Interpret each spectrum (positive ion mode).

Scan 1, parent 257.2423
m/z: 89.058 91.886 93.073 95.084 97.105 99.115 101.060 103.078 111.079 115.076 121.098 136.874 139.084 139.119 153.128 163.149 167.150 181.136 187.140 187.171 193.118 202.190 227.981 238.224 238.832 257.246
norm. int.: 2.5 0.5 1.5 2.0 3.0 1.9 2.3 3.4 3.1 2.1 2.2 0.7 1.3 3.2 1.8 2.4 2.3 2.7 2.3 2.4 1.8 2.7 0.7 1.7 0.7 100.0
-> Formula: undetermined. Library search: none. RT 7.6 min.

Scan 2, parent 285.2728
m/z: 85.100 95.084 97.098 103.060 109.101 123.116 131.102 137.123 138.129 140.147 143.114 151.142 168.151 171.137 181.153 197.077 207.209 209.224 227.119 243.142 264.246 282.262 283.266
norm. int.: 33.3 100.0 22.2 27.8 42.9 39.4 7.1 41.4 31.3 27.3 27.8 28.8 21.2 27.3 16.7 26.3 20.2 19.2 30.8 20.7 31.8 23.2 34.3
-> Small ions: 85.100 C6H13+. Formula: undetermined. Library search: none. RT 7.8 min.

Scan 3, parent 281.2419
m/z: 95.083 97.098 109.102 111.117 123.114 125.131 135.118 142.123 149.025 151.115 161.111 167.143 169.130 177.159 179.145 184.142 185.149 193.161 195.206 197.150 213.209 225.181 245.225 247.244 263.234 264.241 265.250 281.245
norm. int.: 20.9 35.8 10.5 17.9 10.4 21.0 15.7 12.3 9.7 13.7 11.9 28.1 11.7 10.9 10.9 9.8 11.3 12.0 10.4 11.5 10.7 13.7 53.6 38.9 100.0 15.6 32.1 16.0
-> Mass differences fit H2O to 263.234, 2 H2O to 245.225, C4H8 to 225.181. Formula: undetermined. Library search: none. RT 7.3 min.

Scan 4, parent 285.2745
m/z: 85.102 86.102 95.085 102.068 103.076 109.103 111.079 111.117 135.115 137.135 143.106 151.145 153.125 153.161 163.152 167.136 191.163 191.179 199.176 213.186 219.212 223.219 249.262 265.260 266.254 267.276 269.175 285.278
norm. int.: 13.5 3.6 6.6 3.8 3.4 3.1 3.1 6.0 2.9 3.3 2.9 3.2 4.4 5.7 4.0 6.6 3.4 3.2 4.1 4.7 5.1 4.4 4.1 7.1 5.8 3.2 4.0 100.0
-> Tentative composition C18H37O2+. A better scan would help confirm this. RT 7.9 min.

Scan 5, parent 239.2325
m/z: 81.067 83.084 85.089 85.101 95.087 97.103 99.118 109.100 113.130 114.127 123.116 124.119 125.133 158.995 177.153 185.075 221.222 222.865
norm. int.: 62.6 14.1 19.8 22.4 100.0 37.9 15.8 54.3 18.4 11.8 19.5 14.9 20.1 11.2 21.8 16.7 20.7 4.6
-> Formula: undetermined. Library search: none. RT 7.5 min.

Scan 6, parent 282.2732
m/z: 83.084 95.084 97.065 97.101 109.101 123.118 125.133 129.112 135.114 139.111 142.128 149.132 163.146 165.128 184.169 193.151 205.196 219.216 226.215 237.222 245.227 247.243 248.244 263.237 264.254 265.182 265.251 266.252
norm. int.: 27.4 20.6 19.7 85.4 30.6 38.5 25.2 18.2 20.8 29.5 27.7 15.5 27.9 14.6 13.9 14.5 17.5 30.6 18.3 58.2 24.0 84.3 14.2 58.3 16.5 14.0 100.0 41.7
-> Mass differences fit NH3 to 265.251, C4H8 to 226.215. Formula: undetermined. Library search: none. RT 7.2 min.

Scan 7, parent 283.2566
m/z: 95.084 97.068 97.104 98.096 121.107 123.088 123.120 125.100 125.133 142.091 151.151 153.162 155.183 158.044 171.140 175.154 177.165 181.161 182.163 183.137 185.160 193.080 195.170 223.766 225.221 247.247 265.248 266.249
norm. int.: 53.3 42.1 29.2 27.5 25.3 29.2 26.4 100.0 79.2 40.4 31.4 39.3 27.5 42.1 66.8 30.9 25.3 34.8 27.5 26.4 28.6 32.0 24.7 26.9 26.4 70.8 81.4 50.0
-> Mass differences fit H2O to 265.248. Formula: undetermined. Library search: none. RT 7.6 min.

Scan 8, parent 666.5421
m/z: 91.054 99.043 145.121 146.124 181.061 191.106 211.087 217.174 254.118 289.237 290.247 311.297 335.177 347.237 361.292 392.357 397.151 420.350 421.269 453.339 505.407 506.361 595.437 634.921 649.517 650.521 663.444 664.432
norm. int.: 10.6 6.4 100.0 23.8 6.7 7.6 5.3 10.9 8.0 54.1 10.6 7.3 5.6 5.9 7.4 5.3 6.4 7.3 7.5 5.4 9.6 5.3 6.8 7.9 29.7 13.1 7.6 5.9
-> Candidate ion formulas, none certain: C36H77NO7P+, score 0.13. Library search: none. RT 7.7 min.

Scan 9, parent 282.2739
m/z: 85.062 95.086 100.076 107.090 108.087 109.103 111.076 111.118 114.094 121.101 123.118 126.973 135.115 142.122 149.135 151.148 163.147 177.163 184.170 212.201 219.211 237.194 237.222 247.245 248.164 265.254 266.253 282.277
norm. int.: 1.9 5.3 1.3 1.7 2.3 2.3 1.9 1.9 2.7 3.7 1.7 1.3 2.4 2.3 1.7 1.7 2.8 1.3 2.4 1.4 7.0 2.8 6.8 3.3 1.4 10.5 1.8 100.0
assignment: - [C7H11+] [C5H10NO+] - - [C8H13+] - [C8H15+] - [C9H13+] [C9H15+] - - [C8H16NO+] - [C11H19+] - - [C11H22NO+ loss of C7H14] [C13H26NO+ loss of C5H10] [C16H27+ loss of C2H9NO] - [C16H29O+ loss of C2H7N] [C18H31+ loss of H2O + NH3] - [C18H33O+ loss of NH3] - [C18H36NO+ (precursor)]
-> Likely formula C18H35NO ([M+H]+, ion C18H36NO+). A better scan would help confirm this. Estimated probability 0.74. RT 7.2 min.

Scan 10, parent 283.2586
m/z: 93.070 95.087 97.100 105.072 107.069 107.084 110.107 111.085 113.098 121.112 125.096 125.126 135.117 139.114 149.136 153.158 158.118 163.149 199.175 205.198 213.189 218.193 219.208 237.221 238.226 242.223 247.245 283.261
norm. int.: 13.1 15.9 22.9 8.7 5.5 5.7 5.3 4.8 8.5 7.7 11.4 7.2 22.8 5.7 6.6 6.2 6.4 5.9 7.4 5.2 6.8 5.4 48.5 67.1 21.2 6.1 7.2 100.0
assignment: [C7H9+] [C7H11+] [C7H13+] - - - - - [C7H13O+] - [C8H13O+] - [C10H15+] - - - - - - - - - - [C16H29O+ loss of C2H6O] - - [C18H31+ loss of 2 H2O] [C18H35O2+ (precursor)]
-> A weak lead: FA 16:1 ethyl ester, C18H34O2, [M+H]+. Estimated probability 0.59. RT 7.0 min.

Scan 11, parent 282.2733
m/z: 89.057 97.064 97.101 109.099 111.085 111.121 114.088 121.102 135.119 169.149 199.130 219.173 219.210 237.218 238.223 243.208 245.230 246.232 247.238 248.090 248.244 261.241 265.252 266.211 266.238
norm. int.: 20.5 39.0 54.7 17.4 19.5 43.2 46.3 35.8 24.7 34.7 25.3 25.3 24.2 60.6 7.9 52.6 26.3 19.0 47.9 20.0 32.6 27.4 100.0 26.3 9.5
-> Mass differences fit H2O + NH3 to 247.238, C2H7N to 237.218. Formula: undetermined. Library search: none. RT 7.2 min.

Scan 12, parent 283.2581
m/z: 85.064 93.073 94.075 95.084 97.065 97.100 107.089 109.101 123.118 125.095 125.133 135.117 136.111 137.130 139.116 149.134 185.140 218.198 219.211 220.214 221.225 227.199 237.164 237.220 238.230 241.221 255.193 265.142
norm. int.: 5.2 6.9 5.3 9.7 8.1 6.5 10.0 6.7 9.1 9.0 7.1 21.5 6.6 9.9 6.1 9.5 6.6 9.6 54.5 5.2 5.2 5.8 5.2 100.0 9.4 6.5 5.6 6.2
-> Mass differences fit C2H6O to 237.220. Formula: undetermined. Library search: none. RT 7.0 min.

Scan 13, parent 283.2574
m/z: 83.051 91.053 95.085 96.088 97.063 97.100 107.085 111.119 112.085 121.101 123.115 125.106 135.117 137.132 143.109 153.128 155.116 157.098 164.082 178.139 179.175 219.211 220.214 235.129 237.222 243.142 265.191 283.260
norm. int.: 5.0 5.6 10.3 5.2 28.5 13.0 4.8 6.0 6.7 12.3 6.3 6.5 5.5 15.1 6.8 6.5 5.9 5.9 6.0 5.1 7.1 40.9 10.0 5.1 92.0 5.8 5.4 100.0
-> Formula: undetermined. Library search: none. RT 7.0 min.

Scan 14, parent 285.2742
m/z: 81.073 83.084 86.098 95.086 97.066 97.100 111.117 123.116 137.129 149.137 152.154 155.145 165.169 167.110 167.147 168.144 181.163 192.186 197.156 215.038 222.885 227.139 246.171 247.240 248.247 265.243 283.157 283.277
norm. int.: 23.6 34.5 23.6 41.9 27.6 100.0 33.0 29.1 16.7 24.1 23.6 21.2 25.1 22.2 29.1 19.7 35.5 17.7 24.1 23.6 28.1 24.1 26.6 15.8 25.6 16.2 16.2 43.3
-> Formula: undetermined. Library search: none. RT 7.7 min.

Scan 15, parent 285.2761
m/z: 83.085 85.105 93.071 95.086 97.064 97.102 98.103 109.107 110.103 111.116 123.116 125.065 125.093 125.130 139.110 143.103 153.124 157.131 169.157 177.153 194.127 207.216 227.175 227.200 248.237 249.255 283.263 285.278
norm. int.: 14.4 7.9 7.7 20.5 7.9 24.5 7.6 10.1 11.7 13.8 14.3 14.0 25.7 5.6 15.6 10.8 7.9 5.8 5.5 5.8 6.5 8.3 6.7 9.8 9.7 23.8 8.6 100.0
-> Tentative composition C18H37O2+. RT 7.8 min.

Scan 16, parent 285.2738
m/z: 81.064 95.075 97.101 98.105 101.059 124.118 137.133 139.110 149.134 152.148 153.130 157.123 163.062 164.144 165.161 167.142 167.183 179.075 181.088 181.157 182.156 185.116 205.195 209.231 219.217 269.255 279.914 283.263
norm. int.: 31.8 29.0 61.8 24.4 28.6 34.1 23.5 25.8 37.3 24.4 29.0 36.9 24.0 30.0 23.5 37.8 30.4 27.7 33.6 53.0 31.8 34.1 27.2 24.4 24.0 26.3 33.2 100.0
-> Tentative composition C18H37O2+. A better scan would help confirm this. RT 7.8 min.

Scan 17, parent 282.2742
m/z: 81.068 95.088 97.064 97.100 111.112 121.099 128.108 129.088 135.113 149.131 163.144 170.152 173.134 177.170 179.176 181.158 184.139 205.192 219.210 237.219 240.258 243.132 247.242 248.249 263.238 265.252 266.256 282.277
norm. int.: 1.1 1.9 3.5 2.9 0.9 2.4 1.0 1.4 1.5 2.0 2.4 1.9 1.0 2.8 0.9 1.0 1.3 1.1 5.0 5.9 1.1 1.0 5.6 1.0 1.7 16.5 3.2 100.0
assignment: - - [C6H9O+] [C7H13+] - - [C7H14NO+] - - [C11H17+] - - - - - [C12H21O+] - - [C16H27+ loss of C2H9NO] - - - [C18H31+ loss of H2O + NH3] - - [C18H33O+ loss of NH3] - [C18H36NO+ (precursor)]
-> Tentative composition C18H36NO+. A better scan would help confirm this. Estimated probability 0.88. RT 7.2 min.

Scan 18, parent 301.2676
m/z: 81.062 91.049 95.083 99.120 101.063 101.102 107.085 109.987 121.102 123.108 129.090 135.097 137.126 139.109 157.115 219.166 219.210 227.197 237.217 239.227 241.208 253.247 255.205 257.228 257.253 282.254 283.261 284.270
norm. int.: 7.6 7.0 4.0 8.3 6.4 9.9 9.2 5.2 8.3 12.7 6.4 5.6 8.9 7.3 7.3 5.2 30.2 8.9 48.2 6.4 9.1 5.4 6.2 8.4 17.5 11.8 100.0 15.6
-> Mass differences fit H2O to 283.261. Small ions: 121.102 C9H13+. Formula: undetermined. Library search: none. RT 6.9 min.

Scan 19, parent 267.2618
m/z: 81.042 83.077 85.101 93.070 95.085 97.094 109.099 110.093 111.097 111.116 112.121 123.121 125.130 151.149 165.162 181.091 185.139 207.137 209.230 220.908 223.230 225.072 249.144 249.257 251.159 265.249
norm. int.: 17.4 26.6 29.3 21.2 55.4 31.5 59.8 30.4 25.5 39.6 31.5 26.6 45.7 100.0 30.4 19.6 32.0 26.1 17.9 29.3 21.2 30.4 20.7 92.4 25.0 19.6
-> Formula: undetermined. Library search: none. RT 7.8 min.

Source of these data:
Source: Mus musculus
Instrument: maXis
Preparation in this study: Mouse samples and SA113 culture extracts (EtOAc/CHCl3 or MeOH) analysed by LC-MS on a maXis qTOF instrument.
Study design: Mice with atopic dermatitis model samples grouped G1 to G4 were analysed by LC-MS, alongside cultures of Staphylococcus aureus SA113 extracted with different solvents. Blanks and a standard mix were run for quality control.
Group: G2
Project: Staphylococcus aureus SA113 - Mice atopic dermatitis experiments
Keywords: atopic dermatitis, Staphylococcus aureus
Accession: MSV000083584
